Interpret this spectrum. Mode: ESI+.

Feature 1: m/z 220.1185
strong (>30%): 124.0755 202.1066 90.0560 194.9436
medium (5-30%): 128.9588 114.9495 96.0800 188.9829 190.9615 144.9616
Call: Precursor loses H2O to 202.1066. Assigned ions: 202.1066 C9H16NO4+, 124.0755 C7H10NO+, 96.0800 C6H10N+, 90.0560 C3H8NO2+. Best ion formula, uncertain: C9H18NO5+. Much of the strong signal is not assigned to this ion. tR 0.6 min.

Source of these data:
Organism: Homo sapiens
Mass spectrometer: maXis
Preparation in this study: Breast milk extracted with different solvents; C18 reversed-phase UHPLC, Bruker maXis Impact, positive mode LC-MS/MS.
Material: breast milk
Method: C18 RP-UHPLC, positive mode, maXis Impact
Study: Breast Milk metabolomics - Solvent Screen
